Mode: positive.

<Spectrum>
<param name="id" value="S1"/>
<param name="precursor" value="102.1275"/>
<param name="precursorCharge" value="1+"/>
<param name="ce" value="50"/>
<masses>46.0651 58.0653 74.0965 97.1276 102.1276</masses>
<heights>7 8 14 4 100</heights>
<ann>"C2H8N+" "C3H8N+" "C4H12N+" "" "C6H16N+ (precursor)"</ann>
</Spectrum>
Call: [M+H]+ of C6H15N, probably Triethylamine, CCN(CC)CC. Class: Organonitrogen compounds. RT = 680 s.
Structure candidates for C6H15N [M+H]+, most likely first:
Triethylamine, CCN(CC)CC: 0.71
none of these: 0.29

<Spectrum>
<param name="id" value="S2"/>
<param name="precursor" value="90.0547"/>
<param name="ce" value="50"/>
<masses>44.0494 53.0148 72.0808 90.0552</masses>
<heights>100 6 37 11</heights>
<ann>"C2H6N+" "" "" "C3H8NO2+ (precursor)"</ann>
</Spectrum>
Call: C3H8NO2+; most likely C3H7NO2 as [M+H]+. No structure assigned. RT = 680 s.
Structure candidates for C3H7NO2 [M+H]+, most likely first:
Alanine, CC(N)C(=O)O: 0.18
Sarcosine, CNCC(=O)O: 0.04
beta-Alanine, NCCC(=O)O: 0.04
none of these: 0.74

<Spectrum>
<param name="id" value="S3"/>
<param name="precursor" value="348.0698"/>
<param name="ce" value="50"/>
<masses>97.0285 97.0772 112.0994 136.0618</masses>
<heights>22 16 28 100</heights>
<ann>"C5H5O2+" "" "" "C5H6N5+"</ann>
</Spectrum>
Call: Tentatively adenosine 5'-monophosphate, Nc1ncnc2c1ncn2C1OC(COP(=O)(O)O)C(O)C1O or a related isomer (C10H14N5O7P, [M+H]+). The spectrum may be mixed. RT = 679 s.
Structure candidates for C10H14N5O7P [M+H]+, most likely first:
adenosine 5'-monophosphate, Nc1ncnc2c1ncn2C1OC(COP(=O)(O)O)C(O)C1O: 0.43
2'-Adenylic acid, Nc1ncnc2c1ncn2C1OC(CO)C(O)C1OP(=O)(O)O: 0.05
3'-AMP, Nc1ncnc2c1ncn2C1OC(CO)C(OP(=O)(O)O)C1O: 0.05
N=c1ncn(C2OC(COP(=O)(O)O)C(O)C2O)c2nc[nH]c12: 0.03
none of these: 0.44

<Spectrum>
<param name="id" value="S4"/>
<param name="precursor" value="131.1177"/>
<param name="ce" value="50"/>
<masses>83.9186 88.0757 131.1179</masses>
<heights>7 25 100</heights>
<ann>"" "C4H10NO+" "C6H15N2O+ (precursor)"</ann>
</Spectrum>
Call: The ion is C6H15N2O+. A better scan would help confirm this. RT = 680 s

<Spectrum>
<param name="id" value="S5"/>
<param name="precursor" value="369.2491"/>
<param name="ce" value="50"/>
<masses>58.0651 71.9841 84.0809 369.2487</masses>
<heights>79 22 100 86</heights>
<ann>"C3H8N+" "" "C5H10N+" "C18H33N4O4+ (precursor)"</ann>
</Spectrum>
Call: Ion formula probably C18H33N4O4+. A better scan would help confirm this. RT = 682 s

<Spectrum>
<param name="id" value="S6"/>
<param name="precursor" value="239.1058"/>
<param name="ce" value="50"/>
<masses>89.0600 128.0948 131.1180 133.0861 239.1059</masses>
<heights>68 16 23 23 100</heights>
<ann>"C4H9O2+" "" "C6H15N2O+" "C6H13O3+" "C8H19N2O4S+ (precursor)"</ann>
</Spectrum>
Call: Tentatively 4-(2-Hydroxyethyl)-1-piperazineethanesulfonic acid, O=S(=O)(O)CCN1CCN(CCO)CC1 or a related isomer (C8H18N2O4S, [M+H]+). The spectrum may be mixed. RT = 681 s.
Structure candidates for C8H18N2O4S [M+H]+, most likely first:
4-(2-Hydroxyethyl)-1-piperazineethanesulfonic acid, O=S(=O)(O)CCN1CCN(CCO)CC1: 0.43
none of these: 0.57

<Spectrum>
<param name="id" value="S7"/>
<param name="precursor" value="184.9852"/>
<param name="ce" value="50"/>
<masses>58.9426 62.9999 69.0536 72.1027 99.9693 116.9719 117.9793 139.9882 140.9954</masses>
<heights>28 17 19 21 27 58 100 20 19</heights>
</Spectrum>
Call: Reads as inorganic or metal-containing ion. RT = 679 s

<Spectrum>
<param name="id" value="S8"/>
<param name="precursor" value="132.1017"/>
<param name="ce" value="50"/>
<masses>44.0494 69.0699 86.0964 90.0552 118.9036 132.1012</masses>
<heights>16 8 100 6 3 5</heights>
<ann>"C2H6N+" "C5H9+" "C5H12N+" "C3H8NO2+" "" "C6H14NO2+ (precursor)"</ann>
</Spectrum>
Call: Likely Leucine, CC(C)CC(N)C(=O)O or a close isomer (C6H13NO2, [M+H]+). RT = 681 s.
Structure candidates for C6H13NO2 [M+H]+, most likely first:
Leucine, CC(C)CC(N)C(=O)O: 0.82
none of these: 0.18

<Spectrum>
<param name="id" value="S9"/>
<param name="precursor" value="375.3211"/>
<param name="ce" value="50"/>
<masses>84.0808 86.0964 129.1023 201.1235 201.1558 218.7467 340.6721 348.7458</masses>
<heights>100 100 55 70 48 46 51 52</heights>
<ann>"C5H10N+" "C5H12N+" "C6H13N2O+" "C9H17N2O3+" "" "" "" ""</ann>
</Spectrum>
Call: The ion is C20H43N2O4+. A better scan would help confirm this. RT = 679 s.
Structure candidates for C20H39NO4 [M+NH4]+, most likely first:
3-hydroxytetradecanoyl leucine, CCCCCCCCCCCC(O)CC(=O)NC(CC(C)C)C(=O)O: 0.08
pentyl 3-methyl-2-[methyl(octoxycarbonyl)amino]butanoate, CCCCCCCCOC(=O)N(C)C(C(=O)OCCCCC)C(C)C: 0.04
none of these: 0.88

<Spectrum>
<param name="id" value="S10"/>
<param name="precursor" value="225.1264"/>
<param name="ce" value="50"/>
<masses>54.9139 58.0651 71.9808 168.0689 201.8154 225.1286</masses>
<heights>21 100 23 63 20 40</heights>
<ann>"" "C3H8N+" "" "C5H14NO3S+" "" "C8H21N2O3S+ (precursor)"</ann>
</Spectrum>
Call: Ion formula probably C8H21N2O3S+. RT = 680 s

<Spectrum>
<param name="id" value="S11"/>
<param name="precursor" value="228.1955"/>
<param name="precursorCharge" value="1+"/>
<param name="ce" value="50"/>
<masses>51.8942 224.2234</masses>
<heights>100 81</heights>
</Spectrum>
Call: The ion is C13H26NO2+. A better scan would help confirm this. RT = 679 s

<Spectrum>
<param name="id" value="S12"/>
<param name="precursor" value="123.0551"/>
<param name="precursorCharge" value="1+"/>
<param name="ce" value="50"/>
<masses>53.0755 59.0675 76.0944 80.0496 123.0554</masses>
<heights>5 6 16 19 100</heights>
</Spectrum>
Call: C6H7N2O+; most likely C6H6N2O as [M+H]+. No structure assigned. RT = 679 s

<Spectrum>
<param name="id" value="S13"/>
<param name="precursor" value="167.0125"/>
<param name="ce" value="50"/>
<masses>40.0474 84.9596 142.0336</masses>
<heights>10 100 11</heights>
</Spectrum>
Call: Likely calcium adduct ion: CaC5H7N2O2+. A better scan would help confirm this. RT = 679 s

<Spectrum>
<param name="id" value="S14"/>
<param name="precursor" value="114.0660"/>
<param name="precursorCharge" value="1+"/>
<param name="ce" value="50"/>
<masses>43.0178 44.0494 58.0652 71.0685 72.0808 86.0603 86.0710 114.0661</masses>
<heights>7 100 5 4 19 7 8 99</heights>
<ann>"C2H3O+" "C2H6N+" "C3H8N+" "" "" "" "C3H8N3+" "C4H8N3O+ (precursor)"</ann>
</Spectrum>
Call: [M+H]+ of C4H7N3O, probably Creatinine, CN1CC(=O)NC1=N. Class: Carboxylic acids and derivatives. RT = 679 s.
Structure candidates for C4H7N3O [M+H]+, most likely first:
Creatinine, CN1CC(=O)NC1=N: 0.87
none of these: 0.13

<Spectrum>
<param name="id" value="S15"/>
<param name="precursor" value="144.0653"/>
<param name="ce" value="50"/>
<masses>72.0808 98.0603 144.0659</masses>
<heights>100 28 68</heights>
<ann>"C4H10N+" "C5H8NO+" "C6H10NO3+ (precursor)"</ann>
</Spectrum>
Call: C6H10NO3+; most likely C6H9NO3 as [M+H]+. No structure assigned. The spectrum may be mixed. RT = 682 s.
Structure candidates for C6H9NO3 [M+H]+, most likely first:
Trimethadione, CN1C(=O)OC(C)(C)C1=O: 0.23
none of these: 0.77

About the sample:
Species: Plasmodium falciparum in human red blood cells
MS platform: Thermo Orbitrap Exploris 240
Material: red blood cells
Strain: PfD7-GFP
Dose: 41 µM
Time: 12 h
Health: infected
Sample: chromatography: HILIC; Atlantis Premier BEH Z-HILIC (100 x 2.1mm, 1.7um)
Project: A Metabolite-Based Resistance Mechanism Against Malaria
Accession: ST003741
